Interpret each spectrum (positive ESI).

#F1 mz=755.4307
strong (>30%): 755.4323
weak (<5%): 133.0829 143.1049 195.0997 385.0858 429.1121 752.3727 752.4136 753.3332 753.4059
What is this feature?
Not annotated. RT = 334 s

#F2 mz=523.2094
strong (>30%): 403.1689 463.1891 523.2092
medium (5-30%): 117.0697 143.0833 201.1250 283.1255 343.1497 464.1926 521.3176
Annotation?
Precursor loses C2H4O2 to 463.1891. By mass alone: 117.0697 C9H9+. RT = 336 s

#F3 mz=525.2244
strong (>30%): 145.1001 [C11H13+] 405.1844 465.2044 [C29H30NaO4+ loss of C2H4O2] 525.2239 [C31H34NaO6+ precursor]
medium (5-30%): 203.1395 [C12H20NaO+] 345.1657 [C18H26NaO5+] 463.1903 466.2063 467.1857 523.2671
Which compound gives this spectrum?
Ion formula probably C31H34NaO6+. Estimated probability 0.51. RT = 342 s

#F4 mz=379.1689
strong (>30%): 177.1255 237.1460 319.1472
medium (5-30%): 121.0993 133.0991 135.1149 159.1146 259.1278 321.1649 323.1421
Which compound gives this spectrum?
Precursor loses C2H4O2 to 319.1472. RT = 345 s

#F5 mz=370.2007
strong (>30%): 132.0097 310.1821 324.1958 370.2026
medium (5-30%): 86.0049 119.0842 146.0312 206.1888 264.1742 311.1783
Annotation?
Precursor loses CH2O2 to 324.1958. RT = 347 s

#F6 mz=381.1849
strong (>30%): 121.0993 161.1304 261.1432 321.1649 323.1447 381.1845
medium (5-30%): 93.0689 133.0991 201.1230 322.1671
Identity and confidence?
Precursor loses C2H4O2 to 321.1649, C6H12O6 to 201.1230. RT = 348 s

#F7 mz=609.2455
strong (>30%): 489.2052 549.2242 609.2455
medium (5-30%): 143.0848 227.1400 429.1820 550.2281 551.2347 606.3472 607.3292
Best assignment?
Precursor loses C2H4O2 to 549.2242, C6H12O6 to 429.1820. RT = 350 s

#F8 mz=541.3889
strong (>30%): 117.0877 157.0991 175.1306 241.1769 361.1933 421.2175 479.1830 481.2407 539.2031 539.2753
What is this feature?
Ion formula probably C34H53O5+. Much of the strong signal is not assigned to this ion. RT = 352 s

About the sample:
Source: Homo sapiens
Acquired on: maXis
Preparation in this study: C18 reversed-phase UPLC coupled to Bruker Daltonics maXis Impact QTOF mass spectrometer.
Study design: Human fecal samples analysed by untargeted LC-MS metabolomics.
Method: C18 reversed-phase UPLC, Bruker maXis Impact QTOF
Material: feces
Project: ONR - Human- QTOF
Accession: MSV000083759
